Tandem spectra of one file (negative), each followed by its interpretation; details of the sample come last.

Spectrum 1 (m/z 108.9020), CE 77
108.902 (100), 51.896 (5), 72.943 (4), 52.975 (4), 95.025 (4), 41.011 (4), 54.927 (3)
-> Reads as inorganic or metal-containing ion. Estimated probability 0.65. Observed at 3.3 min.

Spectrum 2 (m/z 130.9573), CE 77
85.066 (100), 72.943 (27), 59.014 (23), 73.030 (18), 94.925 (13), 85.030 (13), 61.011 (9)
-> No annotation. Observed at 3.3 min.

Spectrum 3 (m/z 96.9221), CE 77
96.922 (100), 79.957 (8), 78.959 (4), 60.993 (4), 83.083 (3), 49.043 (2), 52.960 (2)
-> Reads as inorganic or metal-containing ion. Estimated probability 0.80. The spectrum may be mixed. Observed at 3.3 min.

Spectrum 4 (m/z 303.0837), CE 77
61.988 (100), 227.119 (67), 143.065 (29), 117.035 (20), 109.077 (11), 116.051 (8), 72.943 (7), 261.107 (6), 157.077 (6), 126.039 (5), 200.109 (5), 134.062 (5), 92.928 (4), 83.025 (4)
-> Best ion formula, uncertain: C11H15N2O8-. Estimated probability 0.51. Observed at 3.4 min.
Peak assignments: 157.077 = C10H9N2-; 134.062 = C8H8NO-; 117.035 = C8H5O-; 116.051 = C8H6N-; 109.077 = C6H9N2-; 83.025 = C3H3N2O-

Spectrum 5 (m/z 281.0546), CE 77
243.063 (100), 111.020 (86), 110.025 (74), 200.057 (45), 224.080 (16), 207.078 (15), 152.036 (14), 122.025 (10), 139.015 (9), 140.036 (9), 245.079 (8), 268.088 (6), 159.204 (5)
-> Low-mass fragments fit 140.036 C6H6NO3-, 139.015 C5H3N2O3-, 111.020 C4H3N2O2-, 110.025 C5H4NO2-. The spectrum may be mixed. Observed at 3.4 min.

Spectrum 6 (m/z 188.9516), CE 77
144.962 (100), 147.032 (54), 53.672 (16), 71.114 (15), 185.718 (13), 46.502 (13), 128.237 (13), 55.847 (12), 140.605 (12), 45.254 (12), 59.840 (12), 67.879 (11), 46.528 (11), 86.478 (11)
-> Ion C7H3Cl2O2-, likely [M-H]- of C7H4Cl2O2; structure open. Some main peaks are unassigned, so the spectrum may be mixed. Observed at 3.5 min.

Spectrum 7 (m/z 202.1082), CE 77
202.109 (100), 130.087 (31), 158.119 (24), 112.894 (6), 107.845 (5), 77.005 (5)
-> Ion C9H16NO4-, likely [M-H]- of C9H17NO4; structure open. Class: Carboxylic acids and derivatives. Estimated probability 0.72. The spectrum may be mixed. Observed at 3.6 min.
Ranked candidates for C9H17NO4 [M-H]-: 0.16 N-Lactoyl-leucine (N-Lac-Leu), CC(C)CC(NC(=O)C(C)O)C(=O)O; 0.84 not listed
Peak assignments: 202.109 = C9H16NO4- precursor; 158.119 = C8H16NO2- (CO2 lost); 130.087 = C6H12NO2- (C3H4O2 lost)

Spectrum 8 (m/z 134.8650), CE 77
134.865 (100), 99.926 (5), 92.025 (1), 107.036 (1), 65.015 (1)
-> Reads as inorganic or metal-containing ion. This scan alone may not settle the call. Estimated probability 0.78. The spectrum may be mixed. Observed at 3.7 min.

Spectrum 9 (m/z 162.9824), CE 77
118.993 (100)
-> [M-H]- of C3HF5O2; a weak lead is PFPrA, O=C(O)C(F)(F)C(F)(F)F or something close to it. Class: Alkyl halides. Estimated probability 0.54. Observed at 3.7 min.
Ranked candidates for C3HF5O2 [M-H]-: 0.48 PFPrA, O=C(O)C(F)(F)C(F)(F)F; 0.52 not listed
Peak assignments: 118.993 = C2F5- (CO2 lost)

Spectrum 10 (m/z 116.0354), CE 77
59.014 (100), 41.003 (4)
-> Ion C4H6NO3-, likely [M-H]- of C4H7NO3; structure open. Estimated probability 0.89. Observed at 3.7 min.
Peak assignments: 59.014 = C2H3O2- (C2H3NO lost)

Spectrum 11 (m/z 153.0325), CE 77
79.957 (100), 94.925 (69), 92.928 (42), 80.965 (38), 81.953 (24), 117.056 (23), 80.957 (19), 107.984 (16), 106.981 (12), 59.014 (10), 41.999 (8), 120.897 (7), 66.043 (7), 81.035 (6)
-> Best ion formula, uncertain: C5H10ClO3-. Some main peaks are unassigned, so the spectrum may be mixed. Observed at 3.7 min.

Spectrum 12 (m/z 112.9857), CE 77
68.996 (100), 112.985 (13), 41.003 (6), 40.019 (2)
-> [M-H]- of C2HF3O2, probably Trifluoroacetic acid, O=C(O)C(F)(F)F. Class: Carboxylic acids and derivatives. Estimated probability 0.82. Observed at 3.8 min.
Ranked candidates for C2HF3O2 [M-H]-: 0.82 Trifluoroacetic acid, O=C(O)C(F)(F)F; 0.18 not listed
Peak assignments: 112.985 = C2F3O2- precursor; 68.996 = CF3- (CO2 lost)

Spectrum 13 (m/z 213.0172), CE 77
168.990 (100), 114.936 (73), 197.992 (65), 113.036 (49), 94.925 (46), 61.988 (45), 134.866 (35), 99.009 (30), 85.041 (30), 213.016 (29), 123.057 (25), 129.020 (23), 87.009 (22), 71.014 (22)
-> Composition C6H10ClO6-; not identified further. This scan alone may not settle the call. Observed at 3.8 min.

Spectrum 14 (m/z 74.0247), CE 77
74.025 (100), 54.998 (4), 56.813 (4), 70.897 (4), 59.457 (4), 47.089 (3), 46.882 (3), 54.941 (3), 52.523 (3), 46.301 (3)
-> Composition C2H4NO2-; not identified further. May be an in-source fragment. Observed at 3.8 min.

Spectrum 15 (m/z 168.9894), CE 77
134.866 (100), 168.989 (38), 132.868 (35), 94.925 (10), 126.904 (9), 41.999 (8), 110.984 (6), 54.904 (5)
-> Reads as inorganic or metal-containing ion. Estimated probability 0.80. Observed at 3.8 min.

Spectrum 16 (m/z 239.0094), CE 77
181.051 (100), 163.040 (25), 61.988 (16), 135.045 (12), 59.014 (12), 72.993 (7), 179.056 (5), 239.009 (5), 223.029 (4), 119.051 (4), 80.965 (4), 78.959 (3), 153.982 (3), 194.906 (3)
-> Low-mass fragments fit 72.993 C2HO3-, 59.014 C2H3O2-. Observed at 3.8 min.

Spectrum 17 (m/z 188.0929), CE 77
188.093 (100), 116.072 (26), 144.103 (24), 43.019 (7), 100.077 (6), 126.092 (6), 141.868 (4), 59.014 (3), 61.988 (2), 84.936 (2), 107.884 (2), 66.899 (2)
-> Tentatively N-Lactoyl-valine (N-Lac-Val), CC(O)C(=O)NC(C(=O)O)C(C)C (C8H15NO4, [M-H]-). Class: Carboxylic acids and derivatives. Estimated probability 0.65. Observed at 3.9 min.
Ranked candidates for C8H15NO4 [M-H]-: 0.65 N-Lactoyl-valine (N-Lac-Val), CC(O)C(=O)NC(C(=O)O)C(C)C; 0.35 not listed
Peak assignments: 188.093 = C8H14NO4- precursor; 144.103 = C7H14NO2- (CO2 lost); 126.092 = C7H12NO- (CH2O3 lost); 116.072 = C5H10NO2- (C3H4O2 lost); 100.077 = C5H10NO- (C3H4O3 lost); 59.014 = C2H3O2-; 43.019 = C2H3O-

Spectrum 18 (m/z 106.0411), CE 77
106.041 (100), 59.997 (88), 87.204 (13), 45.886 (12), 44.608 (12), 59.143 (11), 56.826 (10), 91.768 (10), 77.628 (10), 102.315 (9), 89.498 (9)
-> Composition C5H4N3-; not identified further. May be an in-source fragment. Some main peaks are unassigned, so the spectrum may be mixed. Observed at 3.9 min.

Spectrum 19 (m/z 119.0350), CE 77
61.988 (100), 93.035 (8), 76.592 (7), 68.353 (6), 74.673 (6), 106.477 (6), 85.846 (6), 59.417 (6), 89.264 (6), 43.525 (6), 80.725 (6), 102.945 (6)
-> Composition C4H7O4-; not identified further. Some main peaks are unassigned, so the spectrum may be mixed. Observed at 4.0 min.

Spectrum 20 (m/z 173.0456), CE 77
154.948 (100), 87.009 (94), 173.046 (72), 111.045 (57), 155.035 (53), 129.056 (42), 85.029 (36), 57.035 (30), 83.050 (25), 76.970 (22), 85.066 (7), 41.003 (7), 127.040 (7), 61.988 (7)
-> Best ion formula, uncertain: C7H9O5-. This spectrum alone may not be enough to confirm it. Estimated probability 0.83. Observed at 4.0 min.
Peak assignments: 173.046 = C7H9O5- precursor; 155.035 = C7H7O4- (H2O lost); 129.056 = C6H9O3- (CO2 lost); 127.040 = C6H7O3- (CH2O2 lost); 111.045 = C6H7O2- (CH2O3 lost); 87.009 = C3H3O3- (C4H6O2 lost); 85.066 = C5H9O- (C2O4 lost); 85.029 = C4H5O2- (C3H4O3 lost); 83.050 = C5H7O- (C2H2O4 lost); 57.035 = C3H5O-; 41.003 = C2HO-

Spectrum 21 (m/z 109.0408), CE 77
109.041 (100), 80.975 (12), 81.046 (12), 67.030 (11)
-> Ion C5H5N2O-, likely [M-H]- of C5H6N2O; structure open. Estimated probability 0.97. Observed at 4.1 min.
Ranked candidates for C5H6N2O [M-H]-: 0.36 1-Acetylimidazole, CC(=O)n1ccnc1; 0.03 Imidazole-4-acetaldehyde, O=CCc1c[nH]cn1; 0.61 not listed
Peak assignments: 109.041 = C5H5N2O- precursor; 81.046 = C4H5N2- (CO lost); 67.030 = C3H3N2- (C2H2O lost)

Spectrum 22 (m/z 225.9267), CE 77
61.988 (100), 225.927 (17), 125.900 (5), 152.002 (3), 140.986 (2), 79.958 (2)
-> Tentative formulas, best first: C3H2BrFN3O3-, score 1.00. Observed at 4.1 min.

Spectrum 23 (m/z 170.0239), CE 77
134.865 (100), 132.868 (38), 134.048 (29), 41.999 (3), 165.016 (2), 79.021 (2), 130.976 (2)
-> Ion C5H5ClN5-, likely [M+Cl]- of C5H5N5; structure open. Some main peaks are unassigned, so the spectrum may be mixed. The spectrum may be mixed. Observed at 4.1 min.

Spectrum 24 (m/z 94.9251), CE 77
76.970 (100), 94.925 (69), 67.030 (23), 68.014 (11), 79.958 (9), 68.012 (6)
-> Reads as inorganic or metal-containing ion. Estimated probability 0.80. The spectrum may be mixed. Observed at 4.1 min.

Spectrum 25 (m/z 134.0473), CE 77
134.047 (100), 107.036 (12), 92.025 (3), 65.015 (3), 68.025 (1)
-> [M-H]- of C5H5N5; probably Adenine, Nc1nc[nH]c2ncnc1-2 or a near isomer. Estimated probability 0.75. Observed at 4.2 min.
Ranked candidates for C5H5N5 [M-H]-: 0.47 Adenine, Nc1nc[nH]c2ncnc1-2; 0.53 not listed
Peak assignments: 134.047 = C5H4N5- precursor; 107.036 = C4H3N4- (HCN lost); 92.025 = C4H2N3- (CH2N2 lost); 65.015 = C3HN2- (C2H3N3 lost)

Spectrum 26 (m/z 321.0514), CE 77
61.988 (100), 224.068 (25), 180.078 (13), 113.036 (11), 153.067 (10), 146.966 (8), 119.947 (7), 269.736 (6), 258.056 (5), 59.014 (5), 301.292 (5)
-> Low-mass fragments fit 153.067 C7H9N2O2-, 113.036 C4H5N2O2-, 59.014 C2H3O2-. Tentative formulas, best first: C9H13N4O7S-, score 0.38. Observed at 4.2 min.

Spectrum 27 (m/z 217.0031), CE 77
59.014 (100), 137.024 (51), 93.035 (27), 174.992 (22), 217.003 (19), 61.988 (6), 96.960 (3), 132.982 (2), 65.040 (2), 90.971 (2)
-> Mass differences fit C2H2O to 174.992. Low-mass fragments fit 59.014 C2H3O2-. Observed at 4.3 min.

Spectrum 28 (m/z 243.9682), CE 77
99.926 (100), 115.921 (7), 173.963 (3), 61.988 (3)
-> Reads as inorganic or metal-containing ion. Estimated probability 0.80. Observed at 4.4 min.

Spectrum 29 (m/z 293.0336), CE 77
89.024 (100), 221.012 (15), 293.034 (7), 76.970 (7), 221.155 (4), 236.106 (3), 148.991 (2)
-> Tentative formulas, best first: C10H13O8S-, score 0.89; C13H10ClN2O4-, score 0.11. Top candidate: [M-H]- of C10H14O8S. If C10H13O8S-: fragments: 221.012 C7H9O6S-, 89.024 C3H5O3-, 76.970 CHO2S-. Observed at 4.5 min.

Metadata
Organism or sample type: Mus musculus
MS platform: Thermo orbitrap exploris 240
Material: differentiated brown adipocytes
Genotype: control (empty vector)
Treatment: unlabeled BCAA
Sample: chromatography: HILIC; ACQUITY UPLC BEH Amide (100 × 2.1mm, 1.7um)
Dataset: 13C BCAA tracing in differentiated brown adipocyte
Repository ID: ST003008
